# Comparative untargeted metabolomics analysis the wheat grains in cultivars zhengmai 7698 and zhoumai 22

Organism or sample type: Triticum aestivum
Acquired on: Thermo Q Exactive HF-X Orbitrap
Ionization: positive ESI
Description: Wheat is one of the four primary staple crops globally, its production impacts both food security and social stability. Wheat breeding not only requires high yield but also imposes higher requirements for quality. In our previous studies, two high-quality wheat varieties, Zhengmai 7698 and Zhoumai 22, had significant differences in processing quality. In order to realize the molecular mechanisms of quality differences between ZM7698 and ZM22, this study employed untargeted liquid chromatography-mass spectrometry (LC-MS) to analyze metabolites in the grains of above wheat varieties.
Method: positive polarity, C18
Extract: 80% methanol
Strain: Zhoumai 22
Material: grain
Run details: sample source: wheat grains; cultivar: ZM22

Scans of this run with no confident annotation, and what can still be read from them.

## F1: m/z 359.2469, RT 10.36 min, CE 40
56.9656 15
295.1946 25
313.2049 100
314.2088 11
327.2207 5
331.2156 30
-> Losses from the precursor: C2H4 to 331.2156, C2H6O to 313.2049.

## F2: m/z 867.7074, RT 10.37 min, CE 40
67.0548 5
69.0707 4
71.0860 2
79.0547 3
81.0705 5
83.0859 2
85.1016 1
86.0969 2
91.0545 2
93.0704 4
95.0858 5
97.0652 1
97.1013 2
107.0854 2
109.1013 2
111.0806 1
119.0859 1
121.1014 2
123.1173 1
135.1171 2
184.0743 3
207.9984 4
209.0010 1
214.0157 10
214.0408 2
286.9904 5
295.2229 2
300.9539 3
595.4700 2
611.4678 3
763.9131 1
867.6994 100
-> By mass alone: 135.1171 C10H15+, 123.1173 C9H15+, 121.1014 C9H13+, 119.0859 C9H11+, 111.0806 C7H11O+, 109.1013 C8H13+, 107.0854 C8H11+, 97.1013 C7H13+, 97.0652 C6H9O+, 95.0858 C7H11+, 93.0704 C7H9+, 91.0545 C7H7+, 86.0969 C5H12N+, 85.1016 C6H13+, 83.0859 C6H11+, 81.0705 C6H9+, 79.0547 C6H7+, 71.0860 C5H11+, 69.0707 C5H9+, 67.0548 C5H7+.

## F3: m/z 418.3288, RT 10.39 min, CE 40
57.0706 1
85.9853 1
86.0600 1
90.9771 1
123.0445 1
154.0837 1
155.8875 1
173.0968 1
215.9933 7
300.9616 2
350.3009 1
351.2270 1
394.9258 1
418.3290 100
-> By mass alone: 123.0445 C7H7O2+, 86.0600 C4H8NO+, 57.0706 C4H9+.

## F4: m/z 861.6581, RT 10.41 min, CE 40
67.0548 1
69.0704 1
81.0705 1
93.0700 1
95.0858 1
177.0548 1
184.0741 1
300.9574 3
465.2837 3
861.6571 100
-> By mass alone: 95.0858 C7H11+, 93.0700 C7H9+, 81.0705 C6H9+, 69.0704 C5H9+, 67.0548 C5H7+.

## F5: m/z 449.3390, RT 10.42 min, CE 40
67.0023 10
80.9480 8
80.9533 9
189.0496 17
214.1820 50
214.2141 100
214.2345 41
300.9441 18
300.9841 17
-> Ion formula C29H46NaO2+; adduct and structure open. Another ion of the same compound would help confirm this.

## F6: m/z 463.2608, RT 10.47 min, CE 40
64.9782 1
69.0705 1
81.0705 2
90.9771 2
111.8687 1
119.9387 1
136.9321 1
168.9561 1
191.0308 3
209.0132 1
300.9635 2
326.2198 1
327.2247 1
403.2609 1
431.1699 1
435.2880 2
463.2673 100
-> By mass alone: 81.0705 C6H9+, 69.0705 C5H9+.

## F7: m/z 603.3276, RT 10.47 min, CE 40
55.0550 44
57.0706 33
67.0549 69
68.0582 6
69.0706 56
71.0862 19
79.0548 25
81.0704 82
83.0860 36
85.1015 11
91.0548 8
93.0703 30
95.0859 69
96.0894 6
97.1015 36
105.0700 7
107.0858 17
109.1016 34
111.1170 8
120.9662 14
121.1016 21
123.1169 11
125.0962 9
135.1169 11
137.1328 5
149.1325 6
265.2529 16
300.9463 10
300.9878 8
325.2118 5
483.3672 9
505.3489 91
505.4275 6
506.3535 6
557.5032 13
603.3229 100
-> By mass alone: 149.1325 C11H17+, 137.1328 C10H17+, 135.1169 C10H15+, 125.0962 C8H13O+, 123.1169 C9H15+, 121.1016 C9H13+, 111.1170 C8H15+, 109.1016 C8H13+, 107.0858 C8H11+, 105.0700 C8H9+, 97.1015 C7H13+, 95.0859 C7H11+, 93.0703 C7H9+, 91.0548 C7H7+, 85.1015 C6H13+, 83.0860 C6H11+, 81.0704 C6H9+, 79.0548 C6H7+, 71.0862 C5H11+, 69.0706 C5H9+, 67.0549 C5H7+, 57.0706 C4H9+, 55.0550 C4H7+. The spectrum may be mixed.

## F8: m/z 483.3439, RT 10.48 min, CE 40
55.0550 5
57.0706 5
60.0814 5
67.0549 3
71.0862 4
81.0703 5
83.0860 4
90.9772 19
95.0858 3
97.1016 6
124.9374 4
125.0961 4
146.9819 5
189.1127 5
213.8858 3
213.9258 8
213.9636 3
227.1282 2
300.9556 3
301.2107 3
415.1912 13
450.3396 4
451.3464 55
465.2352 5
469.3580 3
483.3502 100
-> By mass alone: 125.0961 C8H13O+, 97.1016 C7H13+, 95.0858 C7H11+, 83.0860 C6H11+, 81.0703 C6H9+, 71.0862 C5H11+, 67.0549 C5H7+, 60.0814 C3H10N+, 57.0706 C4H9+, 55.0550 C4H7+. The spectrum may be mixed.
